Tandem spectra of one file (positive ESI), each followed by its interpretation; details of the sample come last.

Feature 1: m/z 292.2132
67.0546 31 C5H7+
69.0702 55 C5H9+
81.0700 63 C6H9+
86.0964 33 C5H12N+
93.0698 31 C7H9+
95.0855 59 C7H11+
99.0441 100 C5H7O2+
105.0700 37 C8H9+
107.0855 41 C8H11+
117.0548 44 C5H9O3+
119.0856 36 C9H11+
120.0809 87 C8H10N+
123.0804 33 C8H11O+
133.1014 33 C10H13+
146.1176 36 C7H16NO2+
161.1346 31
221.1535 36 C14H21O2+
275.2045 57
-> Ion formula probably C14H30NO5+. This ion alone may not settle the call. RT = 175 s

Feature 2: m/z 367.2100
95.0855 14 C7H11+
107.0856 10 C8H11+
209.1327 12
225.1638 24 C17H21+
243.1741 40 C17H23O+
267.1741 26 C19H23O+
285.1844 30 C19H25O2+
289.1791 100 C18H25O3+
290.1824 24
295.1683 10 C20H23O2+
303.1942 21 C19H27O3+
313.1791 27 C20H25O3+
314.1823 12
331.1898 31 C20H27O4+
332.1926 11
349.2009 42 C20H29O5+
350.2032 10
367.2108 24 precursor
-> C20H31O6+; most likely C20H30O6 as [M+H]+. No structure assigned. RT = 175 s

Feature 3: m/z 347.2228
81.0700 32 C6H9+
107.0855 41 C8H11+
145.1014 40 C11H13+
147.1169 30 C11H15+
159.1168 55 C12H15+
203.1069 56 C13H15O2+
209.1328 27
225.1276 36
265.1623 32
267.1739 33 C19H23O+
283.1689 100 C19H23O2+
285.1841 34 C19H25O2+
289.1789 37 C18H25O3+
311.2048 67
313.1788 42 C20H25O3+
329.1781 54
329.2162 92
331.1894 41 C20H27O4+
-> C21H31O4+; most likely C21H30O4 as [M+H]+. No structure assigned. A better scan would help confirm this. RT = 176 s.
Structure candidates for C21H30O4 [M+H]+, most likely first: 0.08 CC12CCC(O)CC1=CCC1C2CCC2(C)C1CC1OC12C(=O)CO | 0.06 CC1OC(=O)C23CCC4C(CC=C5CC(O)CCC54C)C2(O)CCC13 | 0.04 COC(=O)OC1CCC2(C)C(=CCC3C4CCC(=O)C4(C)CCC32)C1 | 0.82 not listed

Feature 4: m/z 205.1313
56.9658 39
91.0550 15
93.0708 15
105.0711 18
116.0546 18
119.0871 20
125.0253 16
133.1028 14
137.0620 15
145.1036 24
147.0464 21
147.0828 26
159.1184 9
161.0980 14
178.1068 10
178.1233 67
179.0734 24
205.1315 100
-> Ion formula probably C10H18N2NaO+. A better scan would help confirm this. Some main peaks are unassigned, so the spectrum may be mixed. RT = 176 s

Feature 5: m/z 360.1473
81.0700 44 C6H9+
86.0965 37 C5H12N+
95.0855 47 C7H11+
107.0855 41 C8H11+
126.0222 51 C2H8NO3S+
135.0806 99 C9H11O+
137.0600 48 C8H9O2+
177.1278 43 C12H17O+
191.1434 38 C13H19O+
193.1226 100 C12H17O2+
217.1224 35 C14H17O2+
219.1379 63 C14H19O2+
245.1168 56 C15H17O3+
257.1166 56 C16H17O3+
297.1474 40
315.1590 68
343.1555 59
344.1546 41
-> C16H26NO6S+; most likely C16H25NO6S as [M+H]+. No structure assigned. A better scan would help confirm this. RT = 177 s.
Structure candidates for C16H25NO6S [M+H]+, most likely first: 0.14 COc1cc(CCCCCCC(=O)NCCS(=O)(=O)O)ccc1O (in silico) | 0.86 not listed

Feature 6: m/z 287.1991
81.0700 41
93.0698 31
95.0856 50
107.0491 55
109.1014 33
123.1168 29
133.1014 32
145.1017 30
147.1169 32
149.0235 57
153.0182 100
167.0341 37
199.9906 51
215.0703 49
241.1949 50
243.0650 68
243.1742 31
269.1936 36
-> Losses from the precursor: CH2O2 to 241.1949. Low-mass fragments fit 147.1169 C11H15+, 145.1017 C11H13+, 133.1014 C10H13+, 123.1168 C9H15+, 109.1014 C8H13+, 95.0856 C7H11+, 93.0698 C7H9+, 81.0700 C6H9+. RT = 177 s

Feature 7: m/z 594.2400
126.0221 100 C2H8NO3S+
197.1327 8 C15H17+
199.1483 12 C15H19+
208.0639 48 C7H14NO4S+
209.1325 15 C16H17+
211.1483 7 C16H19+
225.1635 8 C17H21+
227.1430 21 C16H19O+
235.1479 17 C18H19+
253.1583 15 C18H21O+
317.2257 23 C24H29+
335.2364 90 C24H31O+
336.2396 26
353.2473 18 C24H33O2+
460.2518 41 C22H38NO9+
461.2550 13
478.2624 59
479.2656 20
-> C26H44NO10S2+; most likely C26H43NO10S2 as [M+H]+. No structure assigned. Likely class: Steroids and steroid derivatives. RT = 178 s

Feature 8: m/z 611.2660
126.0221 73 C2H8NO3S+
208.0639 41 C7H14NO4S+
209.1325 11
227.1430 22 C16H19O+
235.1480 15
253.1583 17
317.2258 26
335.2364 100
336.2397 28
353.2473 17
460.2519 56
461.2551 18
478.2624 92
479.2654 31
480.2709 12
496.2730 16 C23H46NO6S2+
514.2836 34 C26H44NO7S+
515.2872 12
-> C26H47N2O10S2+; most likely C26H43NO10S2 as [M+NH4]+. No structure assigned. RT = 178 s

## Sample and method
Source: Mus musculus
Mass spectrometer: Q-Exactive
Preparation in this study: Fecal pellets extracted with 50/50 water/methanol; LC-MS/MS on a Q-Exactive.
Genotype: LDLR knockout
Dose: 4 weeks
Treatment: intermittent hypoxia (IHH)
Setting: In chamber
Medium: high-fat diet
Time: collection 5
Latitude and longitude as deposited: 32.84 N, 117.26 W
Extract: 50/50 water/methanol
Material: feces
Cage: 10
Data set: Mouse Fecal Metabolites
MassIVE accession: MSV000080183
